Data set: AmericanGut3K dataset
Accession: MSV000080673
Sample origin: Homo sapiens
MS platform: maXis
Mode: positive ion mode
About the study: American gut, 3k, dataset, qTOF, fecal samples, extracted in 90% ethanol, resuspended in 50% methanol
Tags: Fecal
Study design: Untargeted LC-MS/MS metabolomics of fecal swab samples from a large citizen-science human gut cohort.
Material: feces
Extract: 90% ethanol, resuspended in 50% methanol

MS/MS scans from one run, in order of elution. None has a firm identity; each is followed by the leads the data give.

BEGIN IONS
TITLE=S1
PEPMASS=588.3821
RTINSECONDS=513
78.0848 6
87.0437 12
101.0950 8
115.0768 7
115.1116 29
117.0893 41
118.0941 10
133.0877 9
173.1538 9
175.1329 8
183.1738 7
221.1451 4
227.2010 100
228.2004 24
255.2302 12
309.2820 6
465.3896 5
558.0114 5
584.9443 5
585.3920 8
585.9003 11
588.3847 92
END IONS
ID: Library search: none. No confident formula. Fragments with one fitting formula: 173.1538 C10H21O2+, 87.0437 C4H7O2+.

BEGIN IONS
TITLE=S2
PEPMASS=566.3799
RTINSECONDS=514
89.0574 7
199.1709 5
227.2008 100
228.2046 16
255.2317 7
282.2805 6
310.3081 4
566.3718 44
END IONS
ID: Ion formula probably C28H57NO8P+. A better scan would help confirm this. (p = 0.80).
Peak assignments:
  227.2008 = C14H27O2+
  255.2317 = C16H31O2+
  310.3081 = C20H40NO+

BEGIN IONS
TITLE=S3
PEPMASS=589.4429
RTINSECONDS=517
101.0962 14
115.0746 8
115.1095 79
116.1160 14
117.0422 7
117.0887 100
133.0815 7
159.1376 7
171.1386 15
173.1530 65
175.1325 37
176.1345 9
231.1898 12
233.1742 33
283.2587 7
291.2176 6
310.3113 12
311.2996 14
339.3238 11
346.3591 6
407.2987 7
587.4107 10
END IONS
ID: Ion formula probably C36H61O6+. A better scan would help confirm this.

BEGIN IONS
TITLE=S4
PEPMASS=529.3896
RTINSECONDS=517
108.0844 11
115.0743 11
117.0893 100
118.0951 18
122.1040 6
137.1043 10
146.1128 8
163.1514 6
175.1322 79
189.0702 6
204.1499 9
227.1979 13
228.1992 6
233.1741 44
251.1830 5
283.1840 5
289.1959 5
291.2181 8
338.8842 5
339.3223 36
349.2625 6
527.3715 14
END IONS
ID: Ion formula probably C33H53O5+. A better scan would help confirm this. Much of the strong signal is not assigned to this ion.

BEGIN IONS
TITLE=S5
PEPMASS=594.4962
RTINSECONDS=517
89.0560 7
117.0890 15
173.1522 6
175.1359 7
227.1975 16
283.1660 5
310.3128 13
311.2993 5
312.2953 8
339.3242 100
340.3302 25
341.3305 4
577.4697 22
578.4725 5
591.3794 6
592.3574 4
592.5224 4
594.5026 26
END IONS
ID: Ion C32H68NO8+, likely [M+NH4]+ of C32H64O8; structure open. Much of the strong signal is not assigned to this ion.

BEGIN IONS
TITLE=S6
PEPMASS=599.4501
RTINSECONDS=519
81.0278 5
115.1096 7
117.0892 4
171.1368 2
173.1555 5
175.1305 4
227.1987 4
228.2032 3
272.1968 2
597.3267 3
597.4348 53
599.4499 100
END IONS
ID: Ion formula probably C32H64NaO8+. A better scan would help confirm this.

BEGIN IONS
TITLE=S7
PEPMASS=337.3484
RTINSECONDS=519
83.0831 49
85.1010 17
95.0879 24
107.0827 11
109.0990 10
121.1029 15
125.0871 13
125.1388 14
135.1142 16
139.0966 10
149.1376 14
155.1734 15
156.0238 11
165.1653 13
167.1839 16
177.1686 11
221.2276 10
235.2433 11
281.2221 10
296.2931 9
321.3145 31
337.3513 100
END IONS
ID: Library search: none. No confident formula. Fragments with one fitting formula: 85.1010 C6H13+.

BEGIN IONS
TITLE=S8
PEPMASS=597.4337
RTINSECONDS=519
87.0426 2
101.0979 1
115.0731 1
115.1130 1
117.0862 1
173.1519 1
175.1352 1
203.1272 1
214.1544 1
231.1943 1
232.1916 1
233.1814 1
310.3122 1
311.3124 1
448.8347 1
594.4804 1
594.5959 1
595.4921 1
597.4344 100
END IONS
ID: Ion formula probably C32H62NaO8+. Another ion of the same compound would help confirm this.

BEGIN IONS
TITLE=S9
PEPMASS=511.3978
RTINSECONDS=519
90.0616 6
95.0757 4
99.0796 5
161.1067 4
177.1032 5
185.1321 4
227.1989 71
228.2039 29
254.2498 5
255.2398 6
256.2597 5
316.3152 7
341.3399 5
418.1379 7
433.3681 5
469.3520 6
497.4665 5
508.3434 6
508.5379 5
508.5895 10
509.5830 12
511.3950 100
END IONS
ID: Ion formula probably C28H56NaO6+. A better scan would help confirm this. (p = 0.78).
Peak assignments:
  99.0796 = C6H11O+
  185.1321 = C14H17+
  227.1989 = C14H27O2+
  341.3399 = C22H45O2+ (loss of C6H11NaO4)
  433.3681 = C28H49O3+ (loss of H7NaO3)
  469.3520 = C25H50NaO6+ (loss of C3H6)
  511.3950 = C28H56NaO6+ precursor

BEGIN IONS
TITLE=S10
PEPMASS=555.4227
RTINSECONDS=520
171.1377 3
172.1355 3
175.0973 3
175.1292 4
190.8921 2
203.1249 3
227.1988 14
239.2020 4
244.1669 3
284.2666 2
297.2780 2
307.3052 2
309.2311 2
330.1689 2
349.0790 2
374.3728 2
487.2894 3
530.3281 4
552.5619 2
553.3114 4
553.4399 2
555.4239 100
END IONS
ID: Ion formula C30H60NaO7+; adduct and structure open. A better scan would help confirm this.

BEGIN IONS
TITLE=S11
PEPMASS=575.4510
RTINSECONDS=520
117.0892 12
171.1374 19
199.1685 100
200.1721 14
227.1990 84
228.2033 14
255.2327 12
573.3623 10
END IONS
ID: [M+H]+ of C32H62O8; a weak lead is CCCCCCCCCCCC(=O)OCCOCCOCCOCCOCCOC(=O)CCCCCCCCC or something close to it. Likely class: Glycerolipids. (p = 0.69).
Peak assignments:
  171.1374 = C10H19O2+
  199.1685 = C12H23O2+
  227.1990 = C14H27O2+
  255.2327 = C16H31O2+
Possible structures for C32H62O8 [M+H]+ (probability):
  CCCCCCCCCCCC(=O)OCCOCCOCCOCCOCCOC(=O)CCCCCCCCC, p=0.69
  something else, p=0.31

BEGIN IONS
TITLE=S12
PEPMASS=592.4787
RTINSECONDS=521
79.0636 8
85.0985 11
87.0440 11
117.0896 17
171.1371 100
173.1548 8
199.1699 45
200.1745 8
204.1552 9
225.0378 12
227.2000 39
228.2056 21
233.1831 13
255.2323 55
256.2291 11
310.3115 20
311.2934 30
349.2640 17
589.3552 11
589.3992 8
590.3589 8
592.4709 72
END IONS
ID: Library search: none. No confident formula. Fragments with one fitting formula: 87.0440 C4H7O2+.

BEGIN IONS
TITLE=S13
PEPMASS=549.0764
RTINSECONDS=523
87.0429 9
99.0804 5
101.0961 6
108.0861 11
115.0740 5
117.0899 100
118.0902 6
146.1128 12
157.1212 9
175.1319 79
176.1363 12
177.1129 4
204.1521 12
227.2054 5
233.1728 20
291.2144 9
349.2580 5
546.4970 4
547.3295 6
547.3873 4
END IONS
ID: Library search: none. No confident formula. Fragments with one fitting formula: 101.0961 C6H13O+, 87.0429 C4H7O2+.

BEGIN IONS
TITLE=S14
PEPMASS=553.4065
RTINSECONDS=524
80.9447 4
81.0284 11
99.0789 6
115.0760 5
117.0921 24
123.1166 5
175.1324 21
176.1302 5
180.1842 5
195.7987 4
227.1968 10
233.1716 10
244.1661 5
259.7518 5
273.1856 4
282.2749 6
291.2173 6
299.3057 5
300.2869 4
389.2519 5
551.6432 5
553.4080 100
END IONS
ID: Ion formula probably C30H58NaO7+. Another ion of the same compound would help confirm this.

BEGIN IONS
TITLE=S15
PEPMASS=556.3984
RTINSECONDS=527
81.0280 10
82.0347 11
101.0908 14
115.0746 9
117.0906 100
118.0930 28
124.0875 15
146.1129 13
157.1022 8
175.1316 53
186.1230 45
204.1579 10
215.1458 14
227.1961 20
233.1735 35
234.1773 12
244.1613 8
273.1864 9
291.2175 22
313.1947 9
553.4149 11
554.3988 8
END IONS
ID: Ion formula probably C34H54NO5+. A better scan would help confirm this. (p = 0.78).
Peak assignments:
  115.0746 = C6H11O2+
  117.0906 = C6H13O2+
  175.1316 = C9H19O3+
  204.1579 = C10H22NO3+
  233.1735 = C12H25O4+
  291.2175 = C15H31O5+
